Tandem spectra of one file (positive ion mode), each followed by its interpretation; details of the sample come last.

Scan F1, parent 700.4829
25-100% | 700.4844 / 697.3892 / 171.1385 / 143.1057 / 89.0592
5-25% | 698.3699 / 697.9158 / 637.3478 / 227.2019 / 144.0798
The ion is C34H70NO13+. This scan alone may not settle the call. Observed at 350 s.

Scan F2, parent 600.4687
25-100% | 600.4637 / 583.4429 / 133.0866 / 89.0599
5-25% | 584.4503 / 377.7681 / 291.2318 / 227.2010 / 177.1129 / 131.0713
Tentatively Polidocanol, CCCCCCCCCCCCOCCOCCOCCOCCOCCOCCOCCOCCOCCO or a related isomer (C30H62O10, [M+NH4]+). Observed at 351 s.

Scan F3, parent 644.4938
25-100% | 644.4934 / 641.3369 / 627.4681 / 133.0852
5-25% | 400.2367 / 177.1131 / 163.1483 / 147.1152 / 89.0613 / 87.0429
C32H70NO11+; most likely C32H66O11 as [M+NH4]+. No structure assigned. Observed at 351 s.

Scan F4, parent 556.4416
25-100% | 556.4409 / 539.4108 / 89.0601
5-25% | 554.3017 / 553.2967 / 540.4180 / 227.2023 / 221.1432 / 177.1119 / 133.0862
C28H62NO9+; most likely C28H58O9 as [M+NH4]+. No structure assigned. Class: Organooxygen compounds. Confidence 0.90. Observed at 352 s.
Ranked candidates for C28H58O9 [M+NH4]+: Octaethylene glycol monododecyl ether, CCCCCCCCCCCCOCCOCCOCCOCCOCCOCCOCCOCCO, p=0.49 | not listed, p=0.51
Assigned peaks: 556.4409 C28H62NO9+ precursor | 539.4108 C28H59O9+ | 89.0601 C4H9O2+

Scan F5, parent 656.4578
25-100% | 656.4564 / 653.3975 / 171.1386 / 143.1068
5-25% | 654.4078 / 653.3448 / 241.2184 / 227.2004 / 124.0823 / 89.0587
Best ion formula, uncertain: C32H66NO12+. This ion alone may not settle the call. Confidence 0.55. Observed at 353 s.
Assigned peaks: 656.4564 C32H66NO12+ precursor | 227.2004 C14H27O2+ | 171.1386 C10H19O2+ | 143.1068 C8H15O2+ | 89.0587 C4H9O2+

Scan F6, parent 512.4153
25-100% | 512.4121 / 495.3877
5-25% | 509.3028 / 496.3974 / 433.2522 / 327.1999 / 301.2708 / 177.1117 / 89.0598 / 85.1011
Losses from the precursor: NH3 to 495.3877. Fragments with one fitting formula: 89.0598 C4H9O2+, 85.1011 C6H13+. Commonly read as 89.0598 (polyethylene glycol unit), though other structures fit. Observed at 353 s.

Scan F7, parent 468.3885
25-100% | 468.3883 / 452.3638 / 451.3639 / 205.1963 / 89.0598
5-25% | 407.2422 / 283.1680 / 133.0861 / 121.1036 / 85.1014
C24H54NO7+; most likely C24H50O7 as [M+NH4]+. No structure assigned. Class: Organooxygen compounds. Confidence 0.75. Observed at 355 s.
Ranked candidates for C24H50O7 [M+NH4]+: Hexaethylene glycol monododecyl ether, CCCCCCCCCCCCOCCOCCOCCOCCOCCOCCO, p=0.38 | not listed, p=0.62
Assigned peaks: 468.3883 C24H54NO7+ precursor | 451.3639 C24H51O7+ | 85.1014 C6H13+

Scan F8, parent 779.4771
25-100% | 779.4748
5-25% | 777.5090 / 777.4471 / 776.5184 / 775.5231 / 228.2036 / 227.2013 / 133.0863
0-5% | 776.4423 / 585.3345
Unassigned. Observed at 355 s.

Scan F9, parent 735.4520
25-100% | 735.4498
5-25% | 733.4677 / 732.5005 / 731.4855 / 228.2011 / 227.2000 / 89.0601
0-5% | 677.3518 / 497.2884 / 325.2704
Fragments with one fitting formula: 89.0601 C4H9O2+. Commonly read as 89.0601 (polyethylene glycol unit), though other structures fit. Observed at 357 s.

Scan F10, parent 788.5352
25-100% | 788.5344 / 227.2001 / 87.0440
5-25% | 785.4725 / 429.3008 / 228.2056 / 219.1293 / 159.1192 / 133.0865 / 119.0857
Fragments with one fitting formula: 119.0857 C9H11+, 87.0440 C4H7O2+. Observed at 358 s.

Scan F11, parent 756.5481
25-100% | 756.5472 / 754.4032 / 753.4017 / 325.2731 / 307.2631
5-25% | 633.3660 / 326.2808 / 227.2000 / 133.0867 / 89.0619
C38H78NO13+; most likely C38H74O13 as [M+NH4]+. No structure assigned. Observed at 358 s.

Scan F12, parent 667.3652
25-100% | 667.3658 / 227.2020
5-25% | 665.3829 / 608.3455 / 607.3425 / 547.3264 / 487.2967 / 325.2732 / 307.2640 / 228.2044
Losses from the precursor: C2H4O2 to 607.3425. Observed at 359 s.

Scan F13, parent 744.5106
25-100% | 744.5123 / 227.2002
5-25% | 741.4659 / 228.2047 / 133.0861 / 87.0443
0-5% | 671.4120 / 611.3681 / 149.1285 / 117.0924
Fragments with one fitting formula: 87.0443 C4H7O2+. Observed at 359 s.

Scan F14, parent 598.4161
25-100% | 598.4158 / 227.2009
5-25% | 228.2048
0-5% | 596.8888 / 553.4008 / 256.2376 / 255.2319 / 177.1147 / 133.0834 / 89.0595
Tentatively CCCCCCCCCCCC(=O)OCCOCCOCCOCCOCCOCCOCCOCCC(=O)O or a related isomer (C29H56O11, [M+NH4]+). Confidence 0.56. Observed at 360 s.
Ranked candidates for C29H56O11 [M+NH4]+: CCCCCCCCCCCC(=O)OCCOCCOCCOCCOCCOCCOCCOCCC(=O)O, p=0.56 | CCCCCCCCCCCC(=O)OCCOCCOCCOCCOCCOCCOCCOCC(=O)OC, p=0.11 | not listed, p=0.33
Assigned peaks: 598.4158 C29H60NO11+ precursor | 227.2009 C14H27O2+ | 89.0595 C4H9O2+

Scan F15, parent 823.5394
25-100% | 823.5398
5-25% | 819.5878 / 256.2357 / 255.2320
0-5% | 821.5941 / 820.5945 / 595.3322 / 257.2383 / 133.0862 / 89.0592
Fragments with one fitting formula: 89.0592 C4H9O2+. Observed at 366 s.

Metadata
Organism or sample type: Homo sapiens
Instrument: maXis
Study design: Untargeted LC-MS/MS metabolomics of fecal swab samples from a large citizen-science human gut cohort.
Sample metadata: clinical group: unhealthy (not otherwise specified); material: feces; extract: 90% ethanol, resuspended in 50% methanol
Title: AmericanGut3K dataset
Keywords: Fecal
